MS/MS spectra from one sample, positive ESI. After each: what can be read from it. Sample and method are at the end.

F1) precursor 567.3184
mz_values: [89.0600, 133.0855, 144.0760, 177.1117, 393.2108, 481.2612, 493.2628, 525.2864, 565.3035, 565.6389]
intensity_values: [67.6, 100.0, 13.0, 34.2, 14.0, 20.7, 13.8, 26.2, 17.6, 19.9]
label: ["C4H9O2+", "C6H13O3+", null, "C8H17O4+", null, null, null, null, null, null]
Identity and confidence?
Ion formula probably C25H52NaO10S+. The call may need more than this one scan. Retention time: 4.4 min.
Ranked candidates for C25H52O10S [M+Na]+: 0.28 CCCCCCCCCCCCCOCCOCCOCCOCCOCCOCCOS(=O)(=O)O; 0.72 none of these

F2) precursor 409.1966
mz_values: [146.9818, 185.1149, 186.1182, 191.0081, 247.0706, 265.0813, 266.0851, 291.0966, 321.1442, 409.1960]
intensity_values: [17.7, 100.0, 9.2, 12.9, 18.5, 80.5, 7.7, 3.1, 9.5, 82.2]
label: ["C2H5NaO4P+", "C8H18NaO3+", null, "C4H9NaO5P+", "C8H17NaO5P+ (loss of C8H18O3)", "C8H19NaO6P+ (loss of C8H16O2)", null, null, "C12H27NaO6P+ (loss of C4H8O2)", "C16H35NaO8P+ precursor"]
Identity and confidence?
Tentatively bis[2-(2-butoxyethoxy)ethyl] hydrogen phosphate, CCCCOCCOCCOP(=O)(O)OCCOCCOCCCC (C16H35O8P, [M+Na]+). Retention time: 4.5 min.
Ranked candidates for C16H35O8P [M+Na]+: 0.69 bis[2-(2-butoxyethoxy)ethyl] hydrogen phosphate, CCCCOCCOCCOP(=O)(O)OCCOCCOCCCC; 0.31 none of these

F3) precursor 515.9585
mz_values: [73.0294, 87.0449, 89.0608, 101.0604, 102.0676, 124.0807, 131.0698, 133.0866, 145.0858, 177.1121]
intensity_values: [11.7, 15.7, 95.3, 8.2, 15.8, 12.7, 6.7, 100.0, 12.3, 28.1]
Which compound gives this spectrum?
Fragments with one fitting formula: 145.0858 C7H13O3+, 131.0698 C6H11O3+. Retention time: 4.3 min.

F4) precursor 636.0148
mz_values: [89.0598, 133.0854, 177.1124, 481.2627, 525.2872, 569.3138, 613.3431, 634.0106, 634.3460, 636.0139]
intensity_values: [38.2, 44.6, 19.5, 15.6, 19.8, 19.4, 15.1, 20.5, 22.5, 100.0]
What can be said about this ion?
Fragments with one fitting formula: 133.0854 C6H13O3+, 89.0598 C4H9O2+. Often a marker: 133.0854 (polyethylene glycol unit), 89.0598 (polyethylene glycol unit); isomers are possible. Retention time: 4.4 min.

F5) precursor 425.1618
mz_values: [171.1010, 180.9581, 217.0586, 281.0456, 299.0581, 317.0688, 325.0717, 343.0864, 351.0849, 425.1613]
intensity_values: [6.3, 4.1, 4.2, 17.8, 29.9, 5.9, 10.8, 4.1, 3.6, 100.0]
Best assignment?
Reads as metal adduct ion. Retention time: 4.5 min.

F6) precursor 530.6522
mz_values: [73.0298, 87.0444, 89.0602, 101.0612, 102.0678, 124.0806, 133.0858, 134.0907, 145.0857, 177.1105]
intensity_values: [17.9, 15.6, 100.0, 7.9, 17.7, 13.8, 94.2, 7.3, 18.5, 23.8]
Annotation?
Fragments with one fitting formula: 145.0857 C7H13O3+, 133.0858 C6H13O3+, 89.0602 C4H9O2+, 87.0444 C4H7O2+. Often a marker: 133.0858 (polyethylene glycol unit), 89.0602 (polyethylene glycol unit); isomers are possible. Retention time: 4.4 min.

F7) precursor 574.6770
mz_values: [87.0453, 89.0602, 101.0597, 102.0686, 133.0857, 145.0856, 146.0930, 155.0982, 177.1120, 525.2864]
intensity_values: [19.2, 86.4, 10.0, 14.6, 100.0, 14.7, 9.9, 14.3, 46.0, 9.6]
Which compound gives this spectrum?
Fragments with one fitting formula: 145.0856 C7H13O3+, 133.0857 C6H13O3+, 101.0597 C5H9O2+, 89.0602 C4H9O2+. Often a marker: 133.0857 (polyethylene glycol unit), 89.0602 (polyethylene glycol unit); isomers are possible. Retention time: 4.4 min.

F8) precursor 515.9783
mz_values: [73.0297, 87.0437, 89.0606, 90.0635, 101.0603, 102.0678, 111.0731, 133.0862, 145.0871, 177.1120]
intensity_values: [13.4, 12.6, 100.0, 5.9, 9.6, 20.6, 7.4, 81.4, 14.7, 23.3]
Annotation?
Fragments with one fitting formula: 133.0862 C6H13O3+, 87.0437 C4H7O2+. Often a marker: 133.0862 (polyethylene glycol unit); isomers are possible. Retention time: 4.4 min.

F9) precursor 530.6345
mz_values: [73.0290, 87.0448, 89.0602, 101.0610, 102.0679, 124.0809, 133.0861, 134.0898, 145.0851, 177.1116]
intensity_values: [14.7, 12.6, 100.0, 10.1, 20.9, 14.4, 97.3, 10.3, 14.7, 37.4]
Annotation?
Fragments with one fitting formula: 133.0861 C6H13O3+, 89.0602 C4H9O2+. Often a marker: 133.0861 (polyethylene glycol unit), 89.0602 (polyethylene glycol unit); isomers are possible. Retention time: 4.4 min.

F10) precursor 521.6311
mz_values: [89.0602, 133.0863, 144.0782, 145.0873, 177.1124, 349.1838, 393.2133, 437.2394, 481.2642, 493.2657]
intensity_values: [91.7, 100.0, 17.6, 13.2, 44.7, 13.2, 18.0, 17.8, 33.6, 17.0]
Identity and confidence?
Fragments with one fitting formula: 133.0863 C6H13O3+, 89.0602 C4H9O2+. Often a marker: 133.0863 (polyethylene glycol unit), 89.0602 (polyethylene glycol unit); isomers are possible. Retention time: 4.3 min.

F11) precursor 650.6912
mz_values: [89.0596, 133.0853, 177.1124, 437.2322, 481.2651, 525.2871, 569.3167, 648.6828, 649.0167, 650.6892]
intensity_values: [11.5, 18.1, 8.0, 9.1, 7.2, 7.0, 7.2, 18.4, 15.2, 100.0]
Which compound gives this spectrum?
Fragments with one fitting formula: 89.0596 C4H9O2+. Often a marker: 89.0596 (polyethylene glycol unit); isomers are possible. Retention time: 4.4 min.

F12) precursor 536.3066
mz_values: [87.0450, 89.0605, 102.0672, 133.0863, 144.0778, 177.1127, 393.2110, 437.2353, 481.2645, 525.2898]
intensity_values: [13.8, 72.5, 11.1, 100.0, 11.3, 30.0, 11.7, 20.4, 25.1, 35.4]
label: [null, "C4H9O2+", null, "C6H13O3+", null, "C8H17O4+", "C18H33O9+ (loss of C5H14NNaO2)", "C18H38NaO10+ (loss of C5H9NO)", "C22H41O11+ (loss of CH6NNa)", null]
Identity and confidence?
Ion formula probably C23H47NNaO11+. Another ion of the same compound would help confirm this. Retention time: 4.4 min.

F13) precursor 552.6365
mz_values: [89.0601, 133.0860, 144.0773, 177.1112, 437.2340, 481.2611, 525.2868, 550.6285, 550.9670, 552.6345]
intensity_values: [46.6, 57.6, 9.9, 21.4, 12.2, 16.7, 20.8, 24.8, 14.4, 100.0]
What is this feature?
Fragments with one fitting formula: 133.0860 C6H13O3+, 89.0601 C4H9O2+. Often a marker: 133.0860 (polyethylene glycol unit), 89.0601 (polyethylene glycol unit); isomers are possible. Retention time: 4.4 min.

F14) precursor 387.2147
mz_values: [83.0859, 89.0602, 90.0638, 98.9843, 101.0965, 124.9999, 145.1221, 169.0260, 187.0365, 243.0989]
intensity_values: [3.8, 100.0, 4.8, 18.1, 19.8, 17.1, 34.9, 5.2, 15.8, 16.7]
label: [null, "C4H9O2+", null, "H4O4P+", "C6H13O+ (*CCOCCCC)", "C2H6O4P+", "C8H17O2+ (*CCOCCOCCCC)", "C4H10O5P+", "C4H12O6P+", "C8H20O6P+ (*OP(=O)(O)OCCOCCOCCCC)"]
Which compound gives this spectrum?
[M+H]+ of C16H35O8P, probably bis[2-(2-butoxyethoxy)ethyl] hydrogen phosphate, CCCCOCCOCCOP(=O)(O)OCCOCCOCCCC. Class: Organic phosphoric acids and derivatives. Retention time: 4.5 min.
Ranked candidates for C16H35O8P [M+H]+: 0.70 bis[2-(2-butoxyethoxy)ethyl] hydrogen phosphate, CCCCOCCOCCOP(=O)(O)OCCOCCOCCCC; 0.30 none of these

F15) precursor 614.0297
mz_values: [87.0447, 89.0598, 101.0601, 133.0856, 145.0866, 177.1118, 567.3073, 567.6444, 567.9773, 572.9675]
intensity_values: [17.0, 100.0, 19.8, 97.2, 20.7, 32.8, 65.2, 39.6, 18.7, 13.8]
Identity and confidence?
Fragments with one fitting formula: 133.0856 C6H13O3+, 101.0601 C5H9O2+, 89.0598 C4H9O2+. Often a marker: 133.0856 (polyethylene glycol unit), 89.0598 (polyethylene glycol unit); isomers are possible. Retention time: 4.4 min.

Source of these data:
Source given for the study: Marine Sediment
Acquired on: impact
Method: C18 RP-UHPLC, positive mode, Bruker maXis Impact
Extract: 50% methanol
Material: marine reef sediment
Dataset: SEED Sediment Samples Dec 2018
